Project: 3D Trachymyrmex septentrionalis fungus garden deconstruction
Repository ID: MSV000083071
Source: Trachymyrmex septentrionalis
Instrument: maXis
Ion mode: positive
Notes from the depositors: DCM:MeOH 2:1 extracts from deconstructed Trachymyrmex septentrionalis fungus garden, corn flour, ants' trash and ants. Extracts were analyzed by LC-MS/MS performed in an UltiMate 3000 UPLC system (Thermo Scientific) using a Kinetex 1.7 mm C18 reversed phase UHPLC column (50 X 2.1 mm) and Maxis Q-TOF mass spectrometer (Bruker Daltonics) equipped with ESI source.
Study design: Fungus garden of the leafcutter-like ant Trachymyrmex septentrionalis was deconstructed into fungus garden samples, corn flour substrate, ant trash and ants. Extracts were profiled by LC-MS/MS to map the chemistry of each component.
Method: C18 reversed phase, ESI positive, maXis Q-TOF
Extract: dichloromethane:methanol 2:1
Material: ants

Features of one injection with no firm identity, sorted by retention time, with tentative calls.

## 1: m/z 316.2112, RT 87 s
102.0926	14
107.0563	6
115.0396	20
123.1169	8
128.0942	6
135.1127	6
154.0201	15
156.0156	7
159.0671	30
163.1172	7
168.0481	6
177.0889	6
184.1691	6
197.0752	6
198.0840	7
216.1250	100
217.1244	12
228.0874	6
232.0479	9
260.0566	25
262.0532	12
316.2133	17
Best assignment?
Tentative composition C16H30NO5+. A better scan would help confirm this.

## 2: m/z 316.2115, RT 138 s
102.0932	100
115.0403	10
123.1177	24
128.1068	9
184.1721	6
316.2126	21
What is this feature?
The ion is C16H30NO5+. A better scan would help confirm this. Much of the strong signal is not assigned to this ion.

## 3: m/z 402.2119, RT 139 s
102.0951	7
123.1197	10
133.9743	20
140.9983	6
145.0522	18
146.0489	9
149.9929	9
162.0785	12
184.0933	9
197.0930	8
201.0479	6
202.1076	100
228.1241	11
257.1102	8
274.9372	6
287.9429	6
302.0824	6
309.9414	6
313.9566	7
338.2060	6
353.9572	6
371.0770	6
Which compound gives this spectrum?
Ion C20H28N5O4+, likely [M+H]+ of C20H27N5O4; structure open. A better scan would help confirm this. Confidence 0.72.
Peaks:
- 202.1076 = C9H16NO4+
- 197.0930 = C9H13N2O3+
- 162.0785 = C7H8N5+
- 145.0522 = C9H7NO+•

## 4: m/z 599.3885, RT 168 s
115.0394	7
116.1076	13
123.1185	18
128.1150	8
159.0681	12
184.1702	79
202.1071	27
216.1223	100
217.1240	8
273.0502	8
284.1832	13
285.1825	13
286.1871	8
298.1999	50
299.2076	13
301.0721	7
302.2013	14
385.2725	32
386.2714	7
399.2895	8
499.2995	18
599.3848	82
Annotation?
Low-mass fragments fit 116.1076 C6H14NO+, 115.0394 C5H7O3+.

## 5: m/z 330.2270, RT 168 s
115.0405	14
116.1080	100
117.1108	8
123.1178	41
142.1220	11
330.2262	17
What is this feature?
Ion C17H32NO5+, likely [M+H]+ of C17H31NO5; structure open. A better scan would help confirm this. Confidence 0.83.
Peaks:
- 330.2262 = precursor
- 142.1220 = C8H16NO+
- 123.1178 = C9H15+
- 116.1080 = C6H14NO+

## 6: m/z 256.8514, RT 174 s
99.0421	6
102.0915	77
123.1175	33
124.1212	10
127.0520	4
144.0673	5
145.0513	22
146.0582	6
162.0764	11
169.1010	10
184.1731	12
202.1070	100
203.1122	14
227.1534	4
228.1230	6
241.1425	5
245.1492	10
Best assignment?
Not annotated.

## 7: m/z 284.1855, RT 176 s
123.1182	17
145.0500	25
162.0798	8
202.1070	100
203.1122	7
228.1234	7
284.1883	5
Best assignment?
Tentative composition C15H26NO4+. A better scan would help confirm this. Confidence 0.85.
Peaks:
- 284.1883 = precursor
- 228.1234 = C11H18NO4+
- 202.1070 = C9H16NO4+
- 145.0500 = C6H9O4+

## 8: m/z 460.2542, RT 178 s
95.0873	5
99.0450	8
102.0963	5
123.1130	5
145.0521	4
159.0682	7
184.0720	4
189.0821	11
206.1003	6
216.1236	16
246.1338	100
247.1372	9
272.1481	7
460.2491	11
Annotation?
Ion C22H38NO9+, likely [M+H]+ of C22H37NO9; structure open. A better scan would help confirm this. Confidence 0.81.
Peaks:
- 460.2491 = precursor
- 272.1481 = C13H22NO5+
- 246.1338 = C11H20NO5+
- 216.1236 = C10H18NO4+
- 99.0450 = C5H7O2+
Ranked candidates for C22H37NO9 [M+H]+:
- 15% COC(=O)CCC(=O)OC1CC(C)(C)N(CCOC(=O)CCC(=O)OCCO)C(C)(C)C1 (in silico)
- 85% other

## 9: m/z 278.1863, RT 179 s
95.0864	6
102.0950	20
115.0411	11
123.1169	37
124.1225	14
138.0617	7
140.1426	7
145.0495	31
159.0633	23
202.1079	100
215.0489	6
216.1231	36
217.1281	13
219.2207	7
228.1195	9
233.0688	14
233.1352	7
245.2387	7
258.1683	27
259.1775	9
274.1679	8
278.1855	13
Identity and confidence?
Low-mass fragments fit 123.1169 C9H15+, 95.0864 C7H11+.

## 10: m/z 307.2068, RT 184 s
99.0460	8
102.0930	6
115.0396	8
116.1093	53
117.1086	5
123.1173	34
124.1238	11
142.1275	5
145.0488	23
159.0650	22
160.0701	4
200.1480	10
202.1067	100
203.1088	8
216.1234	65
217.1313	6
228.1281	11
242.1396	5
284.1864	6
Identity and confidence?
Low-mass fragments fit 123.1173 C9H15+.

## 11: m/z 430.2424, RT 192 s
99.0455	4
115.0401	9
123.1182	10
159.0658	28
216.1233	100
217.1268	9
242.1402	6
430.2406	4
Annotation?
Likely COC(=O)CCC(=O)OCCN1C(C)(C)CC(OC(=O)CCC(=O)OC)CC1(C)C (C21H35NO8, [M+H]+). Class: Carboxylic acids and derivatives. Confidence 0.78.
Peaks:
- 430.2406 = precursor
- 242.1402 = C12H20NO4+
- 216.1233 = C10H18NO4+
- 159.0658 = C7H11O4+
Ranked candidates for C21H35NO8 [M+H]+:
- 78% COC(=O)CCC(=O)OCCN1C(C)(C)CC(OC(=O)CCC(=O)OC)CC1(C)C
- 22% other

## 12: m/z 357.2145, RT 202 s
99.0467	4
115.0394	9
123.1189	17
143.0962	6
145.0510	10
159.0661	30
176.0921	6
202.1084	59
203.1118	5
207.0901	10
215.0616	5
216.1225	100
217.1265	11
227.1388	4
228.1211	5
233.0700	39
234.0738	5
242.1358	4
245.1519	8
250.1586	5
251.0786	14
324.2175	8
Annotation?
Low-mass fragments fit 145.0510 C7H5N4+, 115.0394 C5H7O3+.

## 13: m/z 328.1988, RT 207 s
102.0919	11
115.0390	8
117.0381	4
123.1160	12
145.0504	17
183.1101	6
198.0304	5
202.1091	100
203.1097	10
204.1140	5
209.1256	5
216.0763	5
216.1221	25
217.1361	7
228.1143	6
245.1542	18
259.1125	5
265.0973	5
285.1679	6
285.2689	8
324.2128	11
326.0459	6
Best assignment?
Low-mass fragments fit 115.0390 C5H7O3+, 102.0919 C5H12NO+.

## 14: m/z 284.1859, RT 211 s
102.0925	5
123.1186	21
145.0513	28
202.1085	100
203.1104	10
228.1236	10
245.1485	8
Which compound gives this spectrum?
The ion is C15H26NO4+. A better scan would help confirm this. Confidence 0.91.
Peaks:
- 228.1236 = C11H18NO4+
- 202.1085 = C9H16NO4+

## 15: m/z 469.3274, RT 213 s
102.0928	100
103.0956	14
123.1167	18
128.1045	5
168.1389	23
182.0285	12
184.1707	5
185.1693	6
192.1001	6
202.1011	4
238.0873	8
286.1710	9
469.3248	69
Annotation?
Low-mass fragments fit 168.1389 C10H18NO+, 123.1167 C9H15+.

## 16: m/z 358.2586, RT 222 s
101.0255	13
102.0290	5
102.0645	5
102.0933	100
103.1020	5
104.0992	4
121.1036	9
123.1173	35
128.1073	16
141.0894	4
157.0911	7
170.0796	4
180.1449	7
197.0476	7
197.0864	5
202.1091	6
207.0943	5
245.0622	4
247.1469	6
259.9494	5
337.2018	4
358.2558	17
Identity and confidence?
Tentative composition C19H36NO5+. A better scan would help confirm this. Much of the strong signal is not assigned to this ion.

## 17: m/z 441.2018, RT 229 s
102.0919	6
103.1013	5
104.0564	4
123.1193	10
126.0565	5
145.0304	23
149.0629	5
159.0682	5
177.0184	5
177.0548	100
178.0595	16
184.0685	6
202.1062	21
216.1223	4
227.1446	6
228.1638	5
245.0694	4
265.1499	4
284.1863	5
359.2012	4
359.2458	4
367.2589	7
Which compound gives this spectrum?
[M+H]+ of C24H28N2O6; a weak lead is Diferuloyl putrescine, COc1cc(C=CC(=O)NCCCCNC(=O)C=Cc2ccc(O)c(OC)c2)ccc1O or something close to it. Class: Cinnamic acids and derivatives. Confidence 0.65.
Peaks:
- 216.1223 = C10H18NO4+
- 177.0548 = C10H9O3+
- 177.0184 = C9H5O4+
- 102.0919 = C5H12NO+
Ranked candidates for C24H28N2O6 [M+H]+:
- 45% Diferuloyl putrescine, COc1cc(C=CC(=O)NCCCCNC(=O)C=Cc2ccc(O)c(OC)c2)ccc1O
- 55% other

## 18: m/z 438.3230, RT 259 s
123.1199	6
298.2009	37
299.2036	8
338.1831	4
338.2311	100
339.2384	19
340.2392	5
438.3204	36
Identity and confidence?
Ranked ion formulas (unconfirmed): C25H44NO5+ 0.09.

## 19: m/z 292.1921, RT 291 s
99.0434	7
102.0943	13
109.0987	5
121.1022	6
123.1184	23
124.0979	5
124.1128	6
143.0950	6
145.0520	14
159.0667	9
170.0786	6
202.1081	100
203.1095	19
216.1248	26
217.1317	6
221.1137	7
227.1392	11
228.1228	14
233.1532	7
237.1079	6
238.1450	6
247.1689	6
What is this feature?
Tentative composition C17H26NO3+. A better scan would help confirm this. Much of the strong signal is not assigned to this ion.

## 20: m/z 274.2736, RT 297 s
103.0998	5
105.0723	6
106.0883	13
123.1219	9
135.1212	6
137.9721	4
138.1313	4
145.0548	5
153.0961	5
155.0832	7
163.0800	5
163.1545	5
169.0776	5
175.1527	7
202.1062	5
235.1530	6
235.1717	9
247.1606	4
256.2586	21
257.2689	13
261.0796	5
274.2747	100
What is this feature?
Tentative composition C16H36NO2+.

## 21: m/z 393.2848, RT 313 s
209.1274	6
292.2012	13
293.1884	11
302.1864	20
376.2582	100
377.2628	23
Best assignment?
Tentatively CC(C)(C)C(=O)Nc1cc(NC(=O)C(C)(C)C)cc(NC(=O)C(C)(C)C)c1 (C21H33N3O3, [M+NH4]+). Class: Benzene and substituted derivatives. Confidence 0.67.
Peaks:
- 376.2582 = C21H34N3O3+
- 302.1864 = C19H26O3+•
- 293.1884 = C19H23N3+•
- 292.2012 = C16H26N3O2+
Ranked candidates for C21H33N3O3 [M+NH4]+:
- 67% CC(C)(C)C(=O)Nc1cc(NC(=O)C(C)(C)C)cc(NC(=O)C(C)(C)C)c1
- 5% N-[3,5-bis(2-methylbutanoylamino)phenyl]-2-methylbutanamide, CCC(C)C(=O)Nc1cc(NC(=O)C(C)CC)cc(NC(=O)C(C)CC)c1
- 28% other

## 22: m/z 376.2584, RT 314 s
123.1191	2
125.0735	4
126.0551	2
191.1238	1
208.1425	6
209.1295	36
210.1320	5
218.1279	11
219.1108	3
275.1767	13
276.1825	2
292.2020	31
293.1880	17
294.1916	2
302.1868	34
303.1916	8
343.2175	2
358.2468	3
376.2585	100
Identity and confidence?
Tentatively CC(C)(C)C(=O)Nc1cc(NC(=O)C(C)(C)C)cc(NC(=O)C(C)(C)C)c1 (C21H33N3O3, [M+H]+). Class: Benzene and substituted derivatives. Confidence 0.70.
Peaks:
- 376.2585 = precursor
- 302.1868 = C17H24N3O2+
- 293.1880 = C19H23N3+•
- 292.2020 = C16H26N3O2+
- 275.1767 = C16H23N2O2+
- 218.1279 = C12H16N3O+
- 209.1295 = C11H17N2O2+
- 126.0551 = C6H8NO2+
Ranked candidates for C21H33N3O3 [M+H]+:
- 70% CC(C)(C)C(=O)Nc1cc(NC(=O)C(C)(C)C)cc(NC(=O)C(C)(C)C)c1
- 30% other
